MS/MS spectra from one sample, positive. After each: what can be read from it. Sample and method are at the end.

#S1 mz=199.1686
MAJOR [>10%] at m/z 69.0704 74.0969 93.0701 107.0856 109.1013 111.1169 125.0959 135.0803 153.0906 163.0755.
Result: Ion C12H23O2+, likely [M+H]+ of C12H22O2; structure open. RT = 7.5 min

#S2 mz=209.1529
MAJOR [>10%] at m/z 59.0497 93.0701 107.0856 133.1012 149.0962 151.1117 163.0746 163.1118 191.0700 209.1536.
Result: Mass differences fit C2H6O to 163.1118. Main product ions: 149.0962 C10H13O+, 107.0856 C8H11+, 59.0497 C3H7O+. Ion C13H21O2+, likely [M+H]+ of C13H20O2; structure open. RT = 7.5 min

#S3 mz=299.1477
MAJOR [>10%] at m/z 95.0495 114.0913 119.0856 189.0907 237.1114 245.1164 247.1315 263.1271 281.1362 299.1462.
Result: Mass differences fit 2 H2O to 263.1271, 3 H2O to 245.1164, C6H12O6 to 119.0856. Ion C15H23O6+, likely [M+H]+ of C15H22O6; structure open. A better scan would help confirm this. RT = 7.5 min

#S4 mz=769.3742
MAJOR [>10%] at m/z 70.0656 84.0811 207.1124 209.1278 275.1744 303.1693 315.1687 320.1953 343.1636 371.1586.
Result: Fragments with one fitting formula: 84.0811 C5H10N+, 70.0656 C4H8N+. Possible markers: 84.0811 (lysine or pipecolate immonium), 70.0656 (proline immonium). RT = 7.5 min

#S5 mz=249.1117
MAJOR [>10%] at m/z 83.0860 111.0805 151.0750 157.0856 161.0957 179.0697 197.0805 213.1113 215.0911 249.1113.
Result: Peaks explained: 179.0697 C10H11O3+, 157.0856 C8H13O3+, 111.0805 C7H11O+, 83.0860 C6H11+. The ion is C14H17O4+. RT = 7.5 min

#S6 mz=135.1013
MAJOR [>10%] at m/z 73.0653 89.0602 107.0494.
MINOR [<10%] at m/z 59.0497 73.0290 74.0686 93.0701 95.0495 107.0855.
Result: Mass differences fit C2H6O to 89.0602. Fragments: 89.0602 C4H9O2+, 73.0653 C4H9O+, 59.0497 C3H7O+. [M+H]+ of C6H14O3, probably 2-(2-Ethoxyethoxy)ethanol, CCOCCOCCO. RT = 7.5 min.
Candidates for C6H14O3 [M+H]+, with the chance of each: 80% 2-(2-Ethoxyethoxy)ethanol, CCOCCOCCO; 20% not listed

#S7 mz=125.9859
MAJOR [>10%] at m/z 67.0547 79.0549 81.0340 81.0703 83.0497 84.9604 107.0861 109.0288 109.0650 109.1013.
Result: Unassigned. RT = 7.5 min

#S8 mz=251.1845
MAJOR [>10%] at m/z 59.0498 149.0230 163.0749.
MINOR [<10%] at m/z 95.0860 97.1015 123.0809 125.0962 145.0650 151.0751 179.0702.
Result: Ion formula probably C12H27O5+. A better scan would help confirm this. Much of the strong signal is not assigned to this ion. RT = 7.5 min

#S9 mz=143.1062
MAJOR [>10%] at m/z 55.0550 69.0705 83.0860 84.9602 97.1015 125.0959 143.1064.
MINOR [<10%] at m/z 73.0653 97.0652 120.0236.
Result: Mass differences fit H2O to 125.0959, CH2O2 to 97.1015, C2H4O2 to 83.0860. Assigned ions: 97.1015 C7H13+, 55.0550 C4H7+. Ion C8H15O2+, likely [M+H]+ of C8H14O2; structure open. RT = 7.6 min

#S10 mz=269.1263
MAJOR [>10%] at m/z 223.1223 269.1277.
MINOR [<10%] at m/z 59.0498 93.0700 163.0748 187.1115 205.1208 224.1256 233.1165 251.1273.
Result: Mass differences fit CH2O2 to 223.1223. Ion C16H17N2O2+, likely [M+H]+ of C16H16N2O2; structure open. RT = 7.6 min.
Candidates for C16H16N2O2 [M+H]+, with the chance of each: 18% Lysergic acid, CN1CC(C(=O)O)C=C2c3cccc4[nH]cc(c34)CC21; 82% not listed

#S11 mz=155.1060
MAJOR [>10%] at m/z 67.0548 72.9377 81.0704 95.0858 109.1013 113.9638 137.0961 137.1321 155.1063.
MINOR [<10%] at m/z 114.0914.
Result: Mass differences fit H2O to 137.0961, CH2O2 to 109.1013, C2H4O2 to 95.0858. Peaks explained: 109.1013 C8H13+, 95.0858 C7H11+, 81.0704 C6H9+. Ion C9H15O2+, likely [M+H]+ of C9H14O2; structure open. RT = 7.6 min.
Candidates for C9H14O2 [M+H]+, with the chance of each: 14% 5-pent-1-enyloxolan-2-one, CCCC=CC1CCC(=O)O1; 86% not listed

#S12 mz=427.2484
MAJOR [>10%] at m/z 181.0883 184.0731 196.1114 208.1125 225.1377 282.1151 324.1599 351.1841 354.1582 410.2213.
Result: Not annotated. RT = 7.6 min

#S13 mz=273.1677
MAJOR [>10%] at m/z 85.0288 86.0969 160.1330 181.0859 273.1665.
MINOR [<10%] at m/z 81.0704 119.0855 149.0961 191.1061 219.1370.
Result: Fragments with one fitting formula: 119.0855 C9H11+, 86.0969 C5H12N+, 81.0704 C6H9+. Possible markers: 86.0969 (leucine or isoleucine immonium). RT = 7.6 min

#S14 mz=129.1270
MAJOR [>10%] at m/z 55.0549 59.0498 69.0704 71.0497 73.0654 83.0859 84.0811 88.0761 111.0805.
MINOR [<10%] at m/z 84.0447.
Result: Mass differences fit C2H6O to 83.0859, C4H8 to 73.0654. Fragments with one fitting formula: 84.0811 C5H10N+, 83.0859 C6H11+, 71.0497 C4H7O+, 69.0704 C5H9+. Possible markers: 84.0811 (lysine or pipecolate immonium). RT = 7.6 min

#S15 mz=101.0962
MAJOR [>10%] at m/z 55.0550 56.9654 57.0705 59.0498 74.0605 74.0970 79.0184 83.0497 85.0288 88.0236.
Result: Mass differences fit C3H6 to 59.0498, C2H6O to 55.0550. Ion formula probably C6H13O+. A better scan would help confirm this. RT = 7.6 min

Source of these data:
The study covers: Bacteria, Fungi
Acquired on: Q Exactive Plus
Preparation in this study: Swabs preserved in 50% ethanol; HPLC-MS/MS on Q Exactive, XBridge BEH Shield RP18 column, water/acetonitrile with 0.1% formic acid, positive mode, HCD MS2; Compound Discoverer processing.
Material: building material coupon swab
Setting: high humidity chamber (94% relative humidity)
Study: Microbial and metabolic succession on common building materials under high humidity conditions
